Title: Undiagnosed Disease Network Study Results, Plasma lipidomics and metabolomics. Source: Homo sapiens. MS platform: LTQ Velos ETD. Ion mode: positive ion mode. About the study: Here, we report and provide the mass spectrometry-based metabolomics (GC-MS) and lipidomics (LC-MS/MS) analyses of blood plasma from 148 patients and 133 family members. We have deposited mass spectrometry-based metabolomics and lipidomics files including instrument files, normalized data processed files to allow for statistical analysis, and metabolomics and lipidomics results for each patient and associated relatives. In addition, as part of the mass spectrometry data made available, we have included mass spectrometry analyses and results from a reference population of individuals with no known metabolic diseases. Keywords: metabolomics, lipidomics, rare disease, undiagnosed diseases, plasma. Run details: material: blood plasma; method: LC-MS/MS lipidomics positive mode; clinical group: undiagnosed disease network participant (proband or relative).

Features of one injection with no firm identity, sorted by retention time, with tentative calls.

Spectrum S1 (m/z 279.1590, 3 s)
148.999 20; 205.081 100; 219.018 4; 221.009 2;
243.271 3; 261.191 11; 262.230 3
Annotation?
Tentative composition C16H23O4+. A better scan would help confirm this. Some main peaks are unassigned, so the spectrum may be mixed.

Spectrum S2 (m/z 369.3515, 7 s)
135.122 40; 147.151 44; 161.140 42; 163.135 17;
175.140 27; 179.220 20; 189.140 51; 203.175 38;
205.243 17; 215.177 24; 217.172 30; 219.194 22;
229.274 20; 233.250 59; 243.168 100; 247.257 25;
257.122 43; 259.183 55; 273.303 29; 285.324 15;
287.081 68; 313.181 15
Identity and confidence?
Tentative composition C27H45+. A better scan would help confirm this. Some main peaks are unassigned, so the spectrum may be mixed.

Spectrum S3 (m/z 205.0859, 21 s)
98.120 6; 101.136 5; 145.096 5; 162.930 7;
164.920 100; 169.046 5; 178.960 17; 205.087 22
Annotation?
Likely inorganic or metal-containing ion. A better scan would help confirm this. Estimated probability 0.78.

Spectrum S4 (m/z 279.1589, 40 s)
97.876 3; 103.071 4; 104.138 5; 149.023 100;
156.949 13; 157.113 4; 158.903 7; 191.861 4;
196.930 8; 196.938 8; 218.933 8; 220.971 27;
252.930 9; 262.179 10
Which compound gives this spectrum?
Ion C16H23O4+, likely [M+H]+ of C16H22O4; structure open. A better scan would help confirm this. Estimated probability 0.91.
Chance of each structure for C16H22O4 [M+H]+: Dibutyl phthalate, CCCCOC(=O)c1ccccc1C(=O)OCCCC: 0.30; Diisobutyl phthalate, CC(C)COC(=O)c1ccccc1C(=O)OCC(C)C: 0.10; MEHP, CCCCC(CC)COC(=O)c1ccccc1C(=O)O: 0.07; Octyl hydrogen phthalate, CCCCCCCCOC(=O)c1ccccc1C(=O)O: 0.05; something else: 0.48

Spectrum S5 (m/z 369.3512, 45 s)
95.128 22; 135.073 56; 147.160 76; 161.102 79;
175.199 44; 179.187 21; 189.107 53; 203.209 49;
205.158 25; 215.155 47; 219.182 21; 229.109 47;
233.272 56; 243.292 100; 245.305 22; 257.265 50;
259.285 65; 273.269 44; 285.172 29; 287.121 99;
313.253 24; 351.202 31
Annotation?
Ion formula C27H45+; adduct and structure open. A better scan would help confirm this. Some main peaks are unassigned, so the spectrum may be mixed.

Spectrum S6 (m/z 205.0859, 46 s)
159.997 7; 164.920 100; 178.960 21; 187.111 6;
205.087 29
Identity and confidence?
Likely inorganic or metal-containing ion. A better scan would help confirm this. Estimated probability 0.78.

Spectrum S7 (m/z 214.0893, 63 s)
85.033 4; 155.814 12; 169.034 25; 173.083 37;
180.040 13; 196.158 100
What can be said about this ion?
Tentative composition C10H16NO2S+. A better scan would help confirm this. Some main peaks are unassigned, so the spectrum may be mixed.

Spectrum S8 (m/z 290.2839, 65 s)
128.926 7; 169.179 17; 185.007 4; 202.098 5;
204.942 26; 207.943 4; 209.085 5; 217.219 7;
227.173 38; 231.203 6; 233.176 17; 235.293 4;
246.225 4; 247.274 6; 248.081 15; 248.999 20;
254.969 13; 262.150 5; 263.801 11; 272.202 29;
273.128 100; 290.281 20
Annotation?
Ion formula C20H36N+; adduct and structure open. A better scan would help confirm this. Some main peaks are unassigned, so the spectrum may be mixed.

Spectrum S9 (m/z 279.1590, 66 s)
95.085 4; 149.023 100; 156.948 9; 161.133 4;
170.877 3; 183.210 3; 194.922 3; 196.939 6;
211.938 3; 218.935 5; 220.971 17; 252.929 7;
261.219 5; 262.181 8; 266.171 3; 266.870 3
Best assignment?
Ion C16H23O4+, likely [M+H]+ of C16H22O4; structure open. Estimated probability 0.93.
Chance of each structure for C16H22O4 [M+H]+: Dibutyl phthalate, CCCCOC(=O)c1ccccc1C(=O)OCCCC: 0.30; Diisobutyl phthalate, CC(C)COC(=O)c1ccccc1C(=O)OCC(C)C: 0.11; MEHP, CCCCC(CC)COC(=O)c1ccccc1C(=O)O: 0.08; Octyl hydrogen phthalate, CCCCCCCCOC(=O)c1ccccc1C(=O)O: 0.05; something else: 0.46

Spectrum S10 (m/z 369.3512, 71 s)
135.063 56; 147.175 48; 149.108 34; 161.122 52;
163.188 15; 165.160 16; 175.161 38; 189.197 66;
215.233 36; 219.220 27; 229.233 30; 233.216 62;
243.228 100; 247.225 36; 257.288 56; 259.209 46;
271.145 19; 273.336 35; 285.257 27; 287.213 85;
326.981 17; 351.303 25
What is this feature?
Ion formula C27H45+; adduct and structure open. A better scan would help confirm this. Some main peaks are unassigned, so the spectrum may be mixed.

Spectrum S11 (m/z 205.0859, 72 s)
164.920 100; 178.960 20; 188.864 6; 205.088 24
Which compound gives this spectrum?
Likely inorganic or metal-containing ion. A better scan would help confirm this. Estimated probability 0.78.

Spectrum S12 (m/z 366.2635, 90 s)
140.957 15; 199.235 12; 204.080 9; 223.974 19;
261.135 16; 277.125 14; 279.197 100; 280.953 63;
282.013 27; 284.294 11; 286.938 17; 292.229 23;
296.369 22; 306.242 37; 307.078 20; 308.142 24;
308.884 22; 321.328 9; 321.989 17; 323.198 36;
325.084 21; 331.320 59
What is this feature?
Tentative composition C21H36NO4+. Some main peaks are unassigned, so the spectrum may be mixed.

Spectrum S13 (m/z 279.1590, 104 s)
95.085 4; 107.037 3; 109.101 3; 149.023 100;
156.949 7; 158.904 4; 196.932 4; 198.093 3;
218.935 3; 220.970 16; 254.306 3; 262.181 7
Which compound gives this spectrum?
Ion C16H23O4+, likely [M+H]+ of C16H22O4; structure open. Class: Benzene and substituted derivatives. Estimated probability 0.95.
Chance of each structure for C16H22O4 [M+H]+: Dibutyl phthalate, CCCCOC(=O)c1ccccc1C(=O)OCCCC: 0.30; Diisobutyl phthalate, CC(C)COC(=O)c1ccccc1C(=O)OCC(C)C: 0.11; MEHP, CCCCC(CC)COC(=O)c1ccccc1C(=O)O: 0.08; Octyl hydrogen phthalate, CCCCCCCCOC(=O)c1ccccc1C(=O)O: 0.05; something else: 0.46

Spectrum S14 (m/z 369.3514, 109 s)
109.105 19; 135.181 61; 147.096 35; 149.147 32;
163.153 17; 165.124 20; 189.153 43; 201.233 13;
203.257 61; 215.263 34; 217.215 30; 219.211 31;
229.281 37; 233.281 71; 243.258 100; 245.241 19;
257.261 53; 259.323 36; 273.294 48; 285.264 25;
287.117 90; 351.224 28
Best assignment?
Tentative composition C27H45+. A better scan would help confirm this. Some main peaks are unassigned, so the spectrum may be mixed.

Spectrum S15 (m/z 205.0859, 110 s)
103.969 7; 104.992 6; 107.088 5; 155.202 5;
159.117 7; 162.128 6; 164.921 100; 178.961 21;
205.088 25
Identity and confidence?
Likely inorganic or metal-containing ion. Estimated probability 0.80.
